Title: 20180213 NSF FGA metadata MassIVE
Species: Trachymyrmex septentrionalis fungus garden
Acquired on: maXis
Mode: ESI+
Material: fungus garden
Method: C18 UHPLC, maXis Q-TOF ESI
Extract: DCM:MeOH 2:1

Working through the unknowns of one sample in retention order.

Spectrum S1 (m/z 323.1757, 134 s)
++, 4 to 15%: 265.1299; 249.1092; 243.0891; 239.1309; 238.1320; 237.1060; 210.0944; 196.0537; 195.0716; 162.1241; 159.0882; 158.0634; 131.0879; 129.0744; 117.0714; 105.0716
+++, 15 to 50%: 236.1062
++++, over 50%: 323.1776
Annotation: [M+H]+ of C20H22N2O2; best candidate, uncertain: Gelsemine, C=CC12CN(C)C3C4COC(CC41)C1(C(=O)Nc4ccccc41)C32.

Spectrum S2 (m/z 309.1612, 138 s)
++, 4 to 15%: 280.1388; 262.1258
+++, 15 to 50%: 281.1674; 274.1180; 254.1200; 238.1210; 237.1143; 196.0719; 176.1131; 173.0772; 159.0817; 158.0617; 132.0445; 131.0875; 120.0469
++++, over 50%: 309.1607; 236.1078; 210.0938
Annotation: Losses from the precursor: CO to 281.1674. No confident formula. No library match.

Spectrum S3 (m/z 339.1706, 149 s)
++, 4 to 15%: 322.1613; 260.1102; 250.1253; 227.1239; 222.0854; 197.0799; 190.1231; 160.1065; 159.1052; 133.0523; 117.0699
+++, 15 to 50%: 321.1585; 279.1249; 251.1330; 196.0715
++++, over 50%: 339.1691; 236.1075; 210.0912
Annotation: Losses from the precursor: H2O to 321.1585. Likely formula C20H22N2O3 ([M+H]+, ion C20H23N2O3+).

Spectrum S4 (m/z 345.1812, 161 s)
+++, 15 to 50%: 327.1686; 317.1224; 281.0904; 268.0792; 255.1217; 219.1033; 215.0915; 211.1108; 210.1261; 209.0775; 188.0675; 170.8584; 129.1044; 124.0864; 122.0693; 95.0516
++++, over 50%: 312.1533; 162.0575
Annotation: Losses from the precursor: H2O to 327.1686. No confident formula. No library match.

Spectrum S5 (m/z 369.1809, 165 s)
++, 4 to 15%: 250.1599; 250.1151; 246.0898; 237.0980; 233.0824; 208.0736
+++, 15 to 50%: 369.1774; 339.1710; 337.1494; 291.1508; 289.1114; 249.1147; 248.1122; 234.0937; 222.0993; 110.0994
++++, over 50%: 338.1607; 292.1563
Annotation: Losses from the precursor: CH2O to 339.1710. Best ion formula, uncertain: C21H25N2O4+.

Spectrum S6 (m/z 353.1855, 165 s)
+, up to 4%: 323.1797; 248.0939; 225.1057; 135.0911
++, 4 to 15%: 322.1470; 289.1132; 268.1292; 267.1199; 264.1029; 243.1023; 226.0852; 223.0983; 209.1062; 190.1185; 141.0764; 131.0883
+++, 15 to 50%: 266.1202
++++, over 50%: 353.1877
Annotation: Likely formula C21H24N2O3 ([M+H]+, ion C21H25N2O3+).

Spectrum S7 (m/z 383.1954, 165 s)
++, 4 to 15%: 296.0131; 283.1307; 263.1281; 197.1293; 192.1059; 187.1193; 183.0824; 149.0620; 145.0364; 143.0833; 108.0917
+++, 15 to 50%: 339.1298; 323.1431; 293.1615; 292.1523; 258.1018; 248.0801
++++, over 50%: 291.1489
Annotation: Best ion formula, uncertain: C22H27N2O4+.

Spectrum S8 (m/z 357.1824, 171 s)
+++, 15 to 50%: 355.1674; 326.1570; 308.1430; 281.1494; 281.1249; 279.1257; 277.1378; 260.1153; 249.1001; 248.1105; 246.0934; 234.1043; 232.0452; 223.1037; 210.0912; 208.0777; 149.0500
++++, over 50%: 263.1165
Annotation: Best ion formula, uncertain: C20H25N2O4+. This ion alone may not settle the call.

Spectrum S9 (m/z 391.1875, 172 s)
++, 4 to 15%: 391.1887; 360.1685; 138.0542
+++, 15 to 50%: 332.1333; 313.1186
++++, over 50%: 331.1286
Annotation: Likely formula C20H26N2O6 ([M+H]+, ion C20H27N2O6+).

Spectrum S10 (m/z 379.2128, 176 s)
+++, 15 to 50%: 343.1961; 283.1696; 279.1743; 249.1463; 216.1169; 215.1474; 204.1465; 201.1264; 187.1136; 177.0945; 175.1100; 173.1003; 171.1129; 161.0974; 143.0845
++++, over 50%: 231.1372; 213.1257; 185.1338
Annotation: No confident formula. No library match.

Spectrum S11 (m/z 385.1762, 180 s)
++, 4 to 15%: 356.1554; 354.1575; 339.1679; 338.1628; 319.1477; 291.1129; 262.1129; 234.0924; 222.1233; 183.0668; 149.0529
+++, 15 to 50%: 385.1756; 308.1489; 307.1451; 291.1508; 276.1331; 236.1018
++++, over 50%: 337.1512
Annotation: Best ion formula, uncertain: C21H25N2O5+.

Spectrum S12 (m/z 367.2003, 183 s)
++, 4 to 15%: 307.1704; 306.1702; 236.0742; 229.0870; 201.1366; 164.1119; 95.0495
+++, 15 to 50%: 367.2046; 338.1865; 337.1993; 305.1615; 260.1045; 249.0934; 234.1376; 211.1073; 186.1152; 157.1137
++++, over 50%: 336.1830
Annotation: Best ion formula, uncertain: C22H27N2O3+.

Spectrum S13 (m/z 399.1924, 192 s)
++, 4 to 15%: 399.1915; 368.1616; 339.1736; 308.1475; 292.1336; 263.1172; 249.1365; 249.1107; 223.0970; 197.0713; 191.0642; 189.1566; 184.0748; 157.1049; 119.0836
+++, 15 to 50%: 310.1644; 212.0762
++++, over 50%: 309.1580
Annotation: Best ion formula, uncertain: C22H27N2O5+.

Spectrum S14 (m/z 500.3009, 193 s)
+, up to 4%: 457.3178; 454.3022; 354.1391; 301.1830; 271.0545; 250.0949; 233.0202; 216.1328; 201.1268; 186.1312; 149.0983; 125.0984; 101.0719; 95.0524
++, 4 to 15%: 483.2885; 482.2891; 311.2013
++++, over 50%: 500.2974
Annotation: Losses from the precursor: H2O to 482.2891. Low-mass fragments fit 101.0719 C4H9N2O+. No confident formula. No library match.

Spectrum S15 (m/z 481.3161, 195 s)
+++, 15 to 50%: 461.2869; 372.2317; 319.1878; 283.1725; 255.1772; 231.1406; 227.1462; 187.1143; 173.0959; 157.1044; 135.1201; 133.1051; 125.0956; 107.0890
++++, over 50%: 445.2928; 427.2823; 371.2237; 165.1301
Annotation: Losses from the precursor: 2 H2O to 445.2928, 3 H2O to 427.2823. No confident formula. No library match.

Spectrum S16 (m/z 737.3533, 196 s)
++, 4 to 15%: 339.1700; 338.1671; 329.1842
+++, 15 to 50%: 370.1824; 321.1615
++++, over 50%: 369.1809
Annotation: Best ion formula, uncertain: C42H49N4O8+.

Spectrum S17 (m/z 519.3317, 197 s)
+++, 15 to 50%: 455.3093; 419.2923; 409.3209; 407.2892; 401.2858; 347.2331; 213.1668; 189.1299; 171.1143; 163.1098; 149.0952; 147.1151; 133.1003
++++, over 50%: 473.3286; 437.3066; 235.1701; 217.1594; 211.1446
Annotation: Losses from the precursor: CH2O2 to 473.3286. Best ion formula, uncertain: C30H47O7+. May be an in-source fragment.

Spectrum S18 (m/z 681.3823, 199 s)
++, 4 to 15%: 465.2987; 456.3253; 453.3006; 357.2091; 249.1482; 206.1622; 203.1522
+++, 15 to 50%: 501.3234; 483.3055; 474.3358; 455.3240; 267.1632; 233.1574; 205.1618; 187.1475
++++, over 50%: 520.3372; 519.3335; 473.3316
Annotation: Losses from the precursor: C6H10O5 to 519.3335. Likely formula C36H56O12 ([M+H]+, ion C36H57O12+).
Candidates for C36H56O12 [M+H]+, with the chance of each: 13% CC1(C)CCC2(C(=O)OC3OC(CO)C(O)C(O)C3O)CCC3(C)C(=CC(=O)C4C5(C)CC(O)C(O)C(C)(CO)C5CCC43C)C2C1O; 87% other

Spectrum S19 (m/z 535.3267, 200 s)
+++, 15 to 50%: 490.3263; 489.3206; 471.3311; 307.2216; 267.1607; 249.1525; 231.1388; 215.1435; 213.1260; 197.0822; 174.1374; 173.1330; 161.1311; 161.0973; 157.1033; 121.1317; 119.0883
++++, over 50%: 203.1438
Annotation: Losses from the precursor: CH2O2 to 489.3206. Best ion formula, uncertain: C30H47O8+.

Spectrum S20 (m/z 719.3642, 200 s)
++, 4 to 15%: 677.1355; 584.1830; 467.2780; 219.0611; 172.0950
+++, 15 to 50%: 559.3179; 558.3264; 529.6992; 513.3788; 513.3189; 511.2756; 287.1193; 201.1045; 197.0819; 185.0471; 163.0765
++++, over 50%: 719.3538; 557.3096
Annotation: Losses from the precursor: C6H10O5 to 557.3096. Best ion formula, uncertain: C36H56NaO13+. This ion alone may not settle the call.

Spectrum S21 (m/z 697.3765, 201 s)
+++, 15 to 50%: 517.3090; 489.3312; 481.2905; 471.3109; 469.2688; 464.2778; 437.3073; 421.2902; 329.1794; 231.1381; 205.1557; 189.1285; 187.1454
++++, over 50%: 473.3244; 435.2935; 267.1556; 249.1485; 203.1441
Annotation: Losses from the precursor: C6H12O6 to 517.3090. Best ion formula, uncertain: C36H57O13+.
Candidates for C36H56O13 [M+H]+, with the chance of each: 15% CC1CCC2(C(=O)OC3OC(CO)C(O)C(O)C3O)CCC3(C)C(=CCC4C5(C)CC(O)C(O)C(CO)(C(=O)O)C5CCC43C)C2C1(C)O; 85% other

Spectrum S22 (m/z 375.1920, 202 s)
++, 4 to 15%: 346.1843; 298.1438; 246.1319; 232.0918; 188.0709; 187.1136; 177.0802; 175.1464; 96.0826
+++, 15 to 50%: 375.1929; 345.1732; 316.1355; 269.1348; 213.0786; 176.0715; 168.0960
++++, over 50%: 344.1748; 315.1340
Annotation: Likely CCC1NC2CC3(C(=O)N(OC)c4cc(OC)ccc43)C3OCC2C1C3O or a close isomer (C20H26N2O5, [M+H]+). Likely class: Gelsemium alkaloids.
Candidates for C20H26N2O5 [M+H]+, with the chance of each: 43% CCC1NC2CC3(C(=O)N(OC)c4cc(OC)ccc43)C3OCC2C1C3O; 57% other

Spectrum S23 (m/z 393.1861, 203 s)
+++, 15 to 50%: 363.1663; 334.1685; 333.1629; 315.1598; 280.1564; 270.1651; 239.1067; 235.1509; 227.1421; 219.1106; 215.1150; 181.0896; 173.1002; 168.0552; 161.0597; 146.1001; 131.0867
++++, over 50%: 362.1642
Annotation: Losses from the precursor: C2H4O2 to 333.1629. No confident formula. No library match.

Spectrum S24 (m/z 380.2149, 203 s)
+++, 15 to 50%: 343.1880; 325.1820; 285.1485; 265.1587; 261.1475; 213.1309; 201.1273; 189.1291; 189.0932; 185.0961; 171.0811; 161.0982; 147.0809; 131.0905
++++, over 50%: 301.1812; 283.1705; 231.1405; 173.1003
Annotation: Best ion formula, uncertain: C19H30N3O5+. This spectrum alone may not be enough to confirm it.

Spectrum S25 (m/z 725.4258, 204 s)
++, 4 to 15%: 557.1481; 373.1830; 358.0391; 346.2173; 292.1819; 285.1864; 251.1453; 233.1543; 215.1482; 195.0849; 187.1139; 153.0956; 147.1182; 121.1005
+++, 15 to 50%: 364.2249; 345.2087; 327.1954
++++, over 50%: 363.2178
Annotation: Best ion formula, uncertain: C42H61O10+.
